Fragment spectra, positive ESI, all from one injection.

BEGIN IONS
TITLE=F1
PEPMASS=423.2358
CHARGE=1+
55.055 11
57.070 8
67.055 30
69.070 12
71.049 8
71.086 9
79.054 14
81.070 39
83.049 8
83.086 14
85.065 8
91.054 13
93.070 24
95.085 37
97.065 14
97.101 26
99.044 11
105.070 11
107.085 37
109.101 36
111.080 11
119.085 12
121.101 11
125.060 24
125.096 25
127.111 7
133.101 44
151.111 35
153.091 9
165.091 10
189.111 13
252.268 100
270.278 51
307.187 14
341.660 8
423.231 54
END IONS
By mass alone: 153.091 C9H13O2+, 151.111 C10H15O+, 133.101 C10H13+, 125.096 C8H13O+, 125.060 C7H9O2+, 121.101 C9H13+, 119.085 C9H11+, 111.080 C7H11O+, 109.101 C8H13+, 107.085 C8H11+, 105.070 C8H9+, 99.044 C5H7O2+, 97.101 C7H13+, 97.065 C6H9O+, 95.085 C7H11+, 93.070 C7H9+, 91.054 C7H7+, 85.065 C5H9O+, 83.086 C6H11+, 83.049 C5H7O+, 81.070 C6H9+, 79.054 C6H7+, 71.086 C5H11+, 71.049 C4H7O+, 69.070 C5H9+, 67.055 C5H7+, 57.070 C4H9+, 55.055 C4H7+. Formula: undetermined. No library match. Retention time: 5.9 min.

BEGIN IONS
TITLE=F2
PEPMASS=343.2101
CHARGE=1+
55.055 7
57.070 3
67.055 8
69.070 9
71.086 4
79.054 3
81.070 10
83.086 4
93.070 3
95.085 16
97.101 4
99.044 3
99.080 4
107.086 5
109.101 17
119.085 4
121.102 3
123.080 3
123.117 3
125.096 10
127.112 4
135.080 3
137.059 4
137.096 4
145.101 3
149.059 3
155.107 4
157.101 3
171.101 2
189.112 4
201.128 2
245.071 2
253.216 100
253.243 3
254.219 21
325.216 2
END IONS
Best ion formula, uncertain: C18H31O6+. This scan alone may not settle the call. Retention time: 5.6 min.
Peaks: 253.216: C16H29O2+ (C2H2O4 lost); 189.112: C9H17O4+ (C9H14O2 lost); 155.107: C9H15O2+ (C9H16O4 lost); 127.112: C8H15O+; 125.096: C8H13O+; 109.101: C8H13+; 107.086: C8H11+; 97.101: C7H13+; 95.085: C7H11+; 83.086: C6H11+; 81.070: C6H9+; 69.070: C5H9+; 67.055: C5H7+; 55.055: C4H7+

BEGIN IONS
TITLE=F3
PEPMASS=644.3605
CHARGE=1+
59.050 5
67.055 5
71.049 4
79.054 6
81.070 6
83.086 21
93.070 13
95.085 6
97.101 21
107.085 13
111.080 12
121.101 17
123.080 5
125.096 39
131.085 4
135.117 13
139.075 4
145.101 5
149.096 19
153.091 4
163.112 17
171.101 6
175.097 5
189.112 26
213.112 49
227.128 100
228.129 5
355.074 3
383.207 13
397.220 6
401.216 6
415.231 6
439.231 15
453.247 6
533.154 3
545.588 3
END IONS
By mass alone: 171.101 C9H15O3+, 163.112 C11H15O+, 149.096 C10H13O+, 145.101 C11H13+, 135.117 C10H15+, 125.096 C8H13O+, 123.080 C8H11O+, 121.101 C9H13+, 111.080 C7H11O+, 107.085 C8H11+, 97.101 C7H13+, 95.085 C7H11+, 93.070 C7H9+, 83.086 C6H11+, 81.070 C6H9+, 79.054 C6H7+, 59.050 C3H7O+. Formula candidates: C32H54NO12+ (score 0.14, explains 100%); C36H54NO7S+ (score 0.10, explains 100%). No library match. Retention time: 5.8 min.

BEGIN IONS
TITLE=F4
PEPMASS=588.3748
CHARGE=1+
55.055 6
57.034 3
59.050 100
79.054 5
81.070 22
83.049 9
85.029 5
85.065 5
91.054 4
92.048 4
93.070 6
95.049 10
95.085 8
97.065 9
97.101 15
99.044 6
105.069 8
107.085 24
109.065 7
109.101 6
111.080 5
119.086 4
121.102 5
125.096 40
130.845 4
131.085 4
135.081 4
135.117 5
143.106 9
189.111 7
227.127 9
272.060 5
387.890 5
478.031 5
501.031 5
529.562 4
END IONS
C30H54NO10+; most likely C30H50O10 as [M+NH4]+. No structure assigned. This scan alone may not settle the call. Retention time: 5.9 min.
Peaks: 227.127: C12H19O4+; 189.111: C9H17O4+; 143.106: C8H15O2+; 135.117: C10H15+; 131.085: C10H11+; 125.096: C8H13O+; 121.102: C9H13+; 119.086: C9H11+; 111.080: C7H11O+; 109.101: C8H13+; 109.065: C7H9O+; 107.085: C8H11+; 105.069: C8H9+; 99.044: C5H7O2+; 97.101: C7H13+; 97.065: C6H9O+; 95.085: C7H11+; 95.049: C6H7O+; 93.070: C7H9+; 91.054: C7H7+; 85.065: C5H9O+; 85.029: C4H5O2+; 83.049: C5H7O+; 81.070: C6H9+; 79.054: C6H7+; 59.050: C3H7O+; 55.055: C4H7+

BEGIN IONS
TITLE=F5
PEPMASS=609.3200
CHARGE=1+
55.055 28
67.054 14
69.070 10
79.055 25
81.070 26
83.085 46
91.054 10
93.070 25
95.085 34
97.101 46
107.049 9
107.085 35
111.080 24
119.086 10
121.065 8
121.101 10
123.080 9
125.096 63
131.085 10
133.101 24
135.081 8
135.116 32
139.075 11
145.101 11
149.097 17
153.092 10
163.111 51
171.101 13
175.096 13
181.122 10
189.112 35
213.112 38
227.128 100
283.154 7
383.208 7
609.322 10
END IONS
Formula candidates: C39H45O6+ (score 0.54, explains 96%). Top candidate: [M+H]+ of C39H44O6. Assuming C39H45O6+: fragment formulas: 283.154 C15H23O5+, 227.128 C12H19O4+, 213.112 C11H17O4+, 189.112 C9H17O4+, 181.122 C11H17O2+, 175.096 C8H15O4+, 171.101 C9H15O3+, 163.111 C11H15O+, 153.092 C9H13O2+, 149.097 C10H13O+, 145.101 C11H13+, 139.075 C8H11O2+, 135.116 C10H15+, 135.081 C9H11O+, 133.101 C10H13+, 131.085 C10H11+, 125.096 C8H13O+, 123.080 C8H11O+, 121.101 C9H13+, 121.065 C8H9O+, 119.086 C9H11+, 111.080 C7H11O+, 107.085 C8H11+, 107.049 C7H7O+, 97.101 C7H13+, 95.085 C7H11+, 93.070 C7H9+, 91.054 C7H7+, 83.085 C6H11+, 81.070 C6H9+, 79.055 C6H7+, 69.070 C5H9+, 67.054 C5H7+, 55.055 C4H7+. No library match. Retention time: 5.8 min.

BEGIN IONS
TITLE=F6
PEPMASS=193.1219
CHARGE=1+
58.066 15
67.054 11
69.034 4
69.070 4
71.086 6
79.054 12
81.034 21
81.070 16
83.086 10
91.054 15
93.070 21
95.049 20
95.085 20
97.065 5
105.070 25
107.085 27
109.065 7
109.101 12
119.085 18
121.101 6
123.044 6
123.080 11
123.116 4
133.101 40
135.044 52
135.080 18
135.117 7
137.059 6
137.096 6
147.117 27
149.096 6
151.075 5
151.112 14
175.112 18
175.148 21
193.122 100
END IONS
[M+H-H2O]+ of C12H18O3; a weak lead is Jasmonic acid, CCC=CCC1C(=O)CCC1CC(=O)O or something close to it. Retention time: 5.7 min.
Peaks: 193.122: C12H17O2+ precursor; 175.112: C12H15O+ (H2O lost); 151.112: C10H15O+ (C2H2O lost); 151.075: C9H11O2+ (C3H6 lost); 149.096: C10H13O+ (C2H4O lost); 147.117: C11H15+ (CH2O2 lost); 137.096: C9H13O+ (C3H4O lost); 137.059: C8H9O2+ (C4H8 lost); 135.117: C10H15+ (C2H2O2 lost); 135.080: C9H11O+ (C3H6O lost); 135.044: C8H7O2+ (C4H10 lost); 133.101: C10H13+ (C2H4O2 lost); 123.116: C9H15+ (C3H2O2 lost); 123.080: C8H11O+ (C4H6O lost); 123.044: C7H7O2+ (C5H10 lost); 121.101: C9H13+ (C3H4O2 lost); 119.085: C9H11+ (C3H6O2 lost); 109.101: C8H13+ (C4H4O2 lost); 109.065: C7H9O+ (C5H8O lost); 107.085: C8H11+ (C4H6O2 lost); 105.070: C8H9+ (C4H8O2 lost); 97.065: C6H9O+ (C6H8O lost); 95.085: C7H11+ (C5H6O2 lost); 95.049: C6H7O+ (C6H10O lost); 93.070: C7H9+ (C5H8O2 lost); 91.054: C7H7+ (C5H10O2 lost); 83.086: C6H11+ (C6H6O2 lost); 81.070: C6H9+ (C6H8O2 lost); 81.034: C5H5O+ (C7H12O lost); 79.054: C6H7+ (C6H10O2 lost); 71.086: C5H11+ (C7H6O2 lost); 69.070: C5H9+ (C7H8O2 lost); 69.034: C4H5O+ (C8H12O lost); 67.054: C5H7+ (C7H10O2 lost)
Possible structures for C12H18O3 [M+H-H2O]+ (probability): Jasmonic acid, CCC=CCC1C(=O)CCC1CC(=O)O: 0.19; none of these: 0.81

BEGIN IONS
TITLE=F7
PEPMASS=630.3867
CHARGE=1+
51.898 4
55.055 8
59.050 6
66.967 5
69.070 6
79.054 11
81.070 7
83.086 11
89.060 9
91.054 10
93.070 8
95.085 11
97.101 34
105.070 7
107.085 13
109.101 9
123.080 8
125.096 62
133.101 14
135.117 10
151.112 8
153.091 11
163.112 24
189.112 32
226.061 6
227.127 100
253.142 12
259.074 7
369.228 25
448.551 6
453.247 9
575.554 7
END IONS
C32H56NO11+; most likely C32H52O11 as [M+NH4]+. No structure assigned. Retention time: 5.9 min.
Peaks: 453.247: C24H37O8+ (C8H19NO3 lost); 259.074: C18H11O2+; 227.127: C12H19O4+; 189.112: C9H17O4+; 163.112: C11H15O+; 153.091: C9H13O2+; 151.112: C10H15O+; 135.117: C10H15+; 133.101: C10H13+; 125.096: C8H13O+; 123.080: C8H11O+; 109.101: C8H13+; 107.085: C8H11+; 105.070: C8H9+; 97.101: C7H13+; 95.085: C7H11+; 93.070: C7H9+; 91.054: C7H7+; 89.060: C4H9O2+; 83.086: C6H11+; 81.070: C6H9+; 79.054: C6H7+; 69.070: C5H9+; 59.050: C3H7O+; 55.055: C4H7+

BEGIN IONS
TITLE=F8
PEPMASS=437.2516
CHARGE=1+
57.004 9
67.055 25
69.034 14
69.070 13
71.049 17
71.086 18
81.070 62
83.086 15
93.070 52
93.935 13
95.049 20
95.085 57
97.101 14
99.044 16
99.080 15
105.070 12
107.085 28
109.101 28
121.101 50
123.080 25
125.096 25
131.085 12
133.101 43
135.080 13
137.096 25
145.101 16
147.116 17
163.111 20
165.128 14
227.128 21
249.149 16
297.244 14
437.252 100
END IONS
Formula candidates: C24H37O7+ (score 0.51, explains 92%). Assuming C24H37O7+: fragment formulas: 227.128 C12H19O4+, 165.128 C11H17O+, 163.111 C11H15O+, 145.101 C11H13+, 137.096 C9H13O+, 135.080 C9H11O+, 133.101 C10H13+, 131.085 C10H11+, 125.096 C8H13O+, 123.080 C8H11O+, 121.101 C9H13+, 109.101 C8H13+, 107.085 C8H11+, 105.070 C8H9+, 99.080 C6H11O+, 99.044 C5H7O2+, 97.101 C7H13+, 95.085 C7H11+, 95.049 C6H7O+, 93.070 C7H9+, 83.086 C6H11+, 81.070 C6H9+, 71.086 C5H11+, 71.049 C4H7O+, 69.070 C5H9+, 69.034 C4H5O+, 67.055 C5H7+. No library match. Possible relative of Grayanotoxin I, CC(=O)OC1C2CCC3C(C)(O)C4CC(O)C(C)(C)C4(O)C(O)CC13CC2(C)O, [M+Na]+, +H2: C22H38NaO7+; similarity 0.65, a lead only. Retention time: 5.6 min.

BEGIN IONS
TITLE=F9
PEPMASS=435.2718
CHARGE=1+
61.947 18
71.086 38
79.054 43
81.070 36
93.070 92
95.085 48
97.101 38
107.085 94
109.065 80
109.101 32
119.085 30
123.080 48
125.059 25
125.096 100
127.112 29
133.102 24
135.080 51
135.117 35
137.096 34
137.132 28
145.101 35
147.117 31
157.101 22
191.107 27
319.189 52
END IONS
By mass alone: 157.101 C12H13+, 147.117 C11H15+, 145.101 C11H13+, 137.096 C9H13O+, 135.117 C10H15+, 135.080 C9H11O+, 133.102 C10H13+, 127.112 C8H15O+, 125.096 C8H13O+, 123.080 C8H11O+, 119.085 C9H11+, 109.101 C8H13+, 109.065 C7H9O+, 107.085 C8H11+, 97.101 C7H13+, 95.085 C7H11+, 93.070 C7H9+, 81.070 C6H9+, 79.054 C6H7+, 71.086 C5H11+. Formula candidates: C25H39O6+ (score 0.28, explains 96%). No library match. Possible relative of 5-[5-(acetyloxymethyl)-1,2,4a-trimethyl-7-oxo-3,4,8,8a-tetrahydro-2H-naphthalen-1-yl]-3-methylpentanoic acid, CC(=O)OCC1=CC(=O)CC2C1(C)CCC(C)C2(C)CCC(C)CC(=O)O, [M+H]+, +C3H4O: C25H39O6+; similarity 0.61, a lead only. Retention time: 5.6 min.

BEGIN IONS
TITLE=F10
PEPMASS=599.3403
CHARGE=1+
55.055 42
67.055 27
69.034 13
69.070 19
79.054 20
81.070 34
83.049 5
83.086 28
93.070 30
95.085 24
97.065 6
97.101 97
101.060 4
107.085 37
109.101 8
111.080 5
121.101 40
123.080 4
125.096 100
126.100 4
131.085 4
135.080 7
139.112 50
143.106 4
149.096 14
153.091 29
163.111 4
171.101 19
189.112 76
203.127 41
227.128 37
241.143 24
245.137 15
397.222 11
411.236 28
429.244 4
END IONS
Best ion formula, uncertain: C31H51O11+. Retention time: 5.8 min.
Peaks: 411.236: C22H35O7+ (C9H16O4 lost); 397.222: C21H33O7+; 245.137: C12H21O5+; 241.143: C13H21O4+; 227.128: C12H19O4+; 203.127: C10H19O4+; 189.112: C9H17O4+; 171.101: C9H15O3+; 163.111: C11H15O+; 153.091: C9H13O2+; 149.096: C10H13O+; 143.106: C8H15O2+; 139.112: C9H15O+; 135.080: C9H11O+; 131.085: C10H11+; 125.096: C8H13O+; 121.101: C9H13+; 111.080: C7H11O+; 109.101: C8H13+; 107.085: C8H11+; 97.101: C7H13+; 97.065: C6H9O+; 95.085: C7H11+; 93.070: C7H9+; 83.086: C6H11+; 83.049: C5H7O+; 81.070: C6H9+; 79.054: C6H7+; 69.070: C5H9+; 69.034: C4H5O+; 67.055: C5H7+; 55.055: C4H7+

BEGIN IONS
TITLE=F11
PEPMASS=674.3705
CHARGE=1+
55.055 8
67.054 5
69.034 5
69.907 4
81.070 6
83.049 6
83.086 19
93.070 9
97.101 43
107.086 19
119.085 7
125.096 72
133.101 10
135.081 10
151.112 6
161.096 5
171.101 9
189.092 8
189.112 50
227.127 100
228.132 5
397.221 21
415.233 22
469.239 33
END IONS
By mass alone: 135.081 C9H11O+, 133.101 C10H13+, 125.096 C8H13O+, 119.085 C9H11+, 107.086 C8H11+, 97.101 C7H13+, 93.070 C7H9+, 83.086 C6H11+, 83.049 C5H7O+, 81.070 C6H9+, 69.034 C4H5O+, 55.055 C4H7+. Formula candidates: C31H57NNaO13+ (score 0.19, explains 94%). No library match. Retention time: 5.7 min.

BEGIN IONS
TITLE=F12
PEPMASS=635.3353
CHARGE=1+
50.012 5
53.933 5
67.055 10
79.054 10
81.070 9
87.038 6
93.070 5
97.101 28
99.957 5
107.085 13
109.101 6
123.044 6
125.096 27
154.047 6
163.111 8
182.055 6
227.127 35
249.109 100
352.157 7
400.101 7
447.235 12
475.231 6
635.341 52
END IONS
By mass alone: 125.096 C8H13O+, 109.101 C8H13+, 107.085 C8H11+, 97.101 C7H13+, 93.070 C7H9+, 81.070 C6H9+, 79.054 C6H7+, 67.055 C5H7+. Formula: undetermined. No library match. Retention time: 5.9 min.

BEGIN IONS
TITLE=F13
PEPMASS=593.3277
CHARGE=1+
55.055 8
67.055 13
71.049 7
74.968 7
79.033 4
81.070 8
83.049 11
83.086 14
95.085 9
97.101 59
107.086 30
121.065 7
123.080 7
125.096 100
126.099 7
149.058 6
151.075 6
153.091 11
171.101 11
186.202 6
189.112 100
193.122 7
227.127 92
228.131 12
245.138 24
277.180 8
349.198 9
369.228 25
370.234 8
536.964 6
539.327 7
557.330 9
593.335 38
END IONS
By mass alone: 153.091 C9H13O2+, 125.096 C8H13O+, 123.080 C8H11O+, 121.065 C8H9O+, 107.086 C8H11+, 97.101 C7H13+, 95.085 C7H11+, 83.086 C6H11+, 83.049 C5H7O+, 81.070 C6H9+, 71.049 C4H7O+, 67.055 C5H7+, 55.055 C4H7+. Formula candidates: C30H50NaO10+ (score 0.10, explains 96%). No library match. Retention time: 5.7 min.

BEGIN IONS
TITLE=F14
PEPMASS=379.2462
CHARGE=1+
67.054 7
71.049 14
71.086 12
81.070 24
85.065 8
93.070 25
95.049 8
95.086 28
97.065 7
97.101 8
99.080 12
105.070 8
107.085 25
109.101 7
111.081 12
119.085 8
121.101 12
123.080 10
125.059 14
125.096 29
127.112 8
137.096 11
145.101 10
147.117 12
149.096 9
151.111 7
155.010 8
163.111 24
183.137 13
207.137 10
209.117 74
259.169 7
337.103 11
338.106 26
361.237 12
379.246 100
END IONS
Best ion formula, uncertain: C22H35O5+. Another ion of the same compound would help confirm this. Retention time: 5.9 min.
Peaks: 379.246: C22H35O5+ precursor; 361.237: C22H33O4+ (H2O lost); 259.169: C17H23O2+ (C5H12O3 lost); 209.117: C12H17O3+ (C10H18O2 lost); 207.137: C13H19O2+ (C9H16O3 lost); 183.137: C11H19O2+ (C11H16O3 lost); 163.111: C11H15O+; 151.111: C10H15O+; 149.096: C10H13O+; 147.117: C11H15+; 145.101: C11H13+; 137.096: C9H13O+; 127.112: C8H15O+; 125.096: C8H13O+; 125.059: C7H9O2+; 123.080: C8H11O+; 121.101: C9H13+; 119.085: C9H11+; 111.081: C7H11O+; 109.101: C8H13+; 107.085: C8H11+; 105.070: C8H9+; 99.080: C6H11O+; 97.101: C7H13+; 97.065: C6H9O+; 95.086: C7H11+; 95.049: C6H7O+; 93.070: C7H9+; 85.065: C5H9O+; 81.070: C6H9+; 71.086: C5H11+; 71.049: C4H7O+; 67.054: C5H7+

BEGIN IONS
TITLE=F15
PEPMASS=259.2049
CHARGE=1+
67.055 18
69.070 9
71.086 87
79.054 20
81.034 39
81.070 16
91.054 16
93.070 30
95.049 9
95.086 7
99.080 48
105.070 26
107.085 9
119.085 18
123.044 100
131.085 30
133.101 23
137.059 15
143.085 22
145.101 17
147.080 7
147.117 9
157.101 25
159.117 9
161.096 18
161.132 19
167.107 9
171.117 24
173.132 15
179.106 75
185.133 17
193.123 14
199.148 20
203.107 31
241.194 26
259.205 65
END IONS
Composition C18H27O+; not identified further. Retention time: 5.6 min.
Peaks: 259.205: C18H27O+ precursor; 241.194: C18H25+ (H2O lost); 199.148: C15H19+ (C3H8O lost); 185.133: C14H17+ (C4H10O lost); 173.132: C13H17+ (C5H10O lost); 171.117: C13H15+ (C5H12O lost); 161.132: C12H17+ (C6H10O lost); 161.096: C11H13O+ (C7H14 lost); 159.117: C12H15+ (C6H12O lost); 157.101: C12H13+ (C6H14O lost); 147.117: C11H15+ (C7H12O lost); 147.080: C10H11O+ (C8H16 lost); 145.101: C11H13+ (C7H14O lost); 143.085: C11H11+ (C7H16O lost); 133.101: C10H13+ (C8H14O lost); 131.085: C10H11+ (C8H16O lost); 119.085: C9H11+ (C9H16O lost); 107.085: C8H11+ (C10H16O lost); 105.070: C8H9+ (C10H18O lost); 99.080: C6H11O+ (C12H16 lost); 95.086: C7H11+ (C11H16O lost); 95.049: C6H7O+ (C12H20 lost); 93.070: C7H9+ (C11H18O lost); 91.054: C7H7+ (C11H20O lost); 81.070: C6H9+ (C12H18O lost); 81.034: C5H5O+ (C13H22 lost); 79.054: C6H7+ (C12H20O lost); 71.086: C5H11+ (C13H16O lost); 69.070: C5H9+ (C13H18O lost); 67.055: C5H7+ (C13H20O lost)

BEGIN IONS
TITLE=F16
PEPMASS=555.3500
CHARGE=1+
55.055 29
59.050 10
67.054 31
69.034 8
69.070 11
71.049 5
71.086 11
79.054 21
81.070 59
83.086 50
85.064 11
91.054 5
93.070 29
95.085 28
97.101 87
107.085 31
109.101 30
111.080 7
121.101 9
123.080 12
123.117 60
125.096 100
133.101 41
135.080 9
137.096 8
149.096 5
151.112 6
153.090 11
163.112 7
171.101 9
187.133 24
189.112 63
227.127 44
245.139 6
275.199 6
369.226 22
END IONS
Best ion formula, uncertain: C30H51O9+. Retention time: 5.9 min.
Peaks: 369.226: C20H33O6+ (C10H18O3 lost); 275.199: C18H27O2+; 245.139: C12H21O5+; 227.127: C12H19O4+; 189.112: C9H17O4+; 187.133: C10H19O3+; 171.101: C9H15O3+; 163.112: C11H15O+; 153.090: C9H13O2+; 151.112: C10H15O+; 149.096: C10H13O+; 137.096: C9H13O+; 135.080: C9H11O+; 133.101: C10H13+; 125.096: C8H13O+; 123.117: C9H15+; 123.080: C8H11O+; 121.101: C9H13+; 111.080: C7H11O+; 109.101: C8H13+; 107.085: C8H11+; 97.101: C7H13+; 95.085: C7H11+; 93.070: C7H9+; 91.054: C7H7+; 85.064: C5H9O+; 83.086: C6H11+; 81.070: C6H9+; 79.054: C6H7+; 71.086: C5H11+; 71.049: C4H7O+; 69.070: C5H9+; 69.034: C4H5O+; 67.054: C5H7+; 59.050: C3H7O+; 55.055: C4H7+

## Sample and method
Organism or sample type: Homo sapiens
MS platform: Q Exactive
Material: stool
Time: visit 2
Extract: ethanol-water (9:1)
Method: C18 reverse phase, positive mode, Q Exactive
Treatment: sleep restriction/sleep loss
Title: ONR Primary - Stool
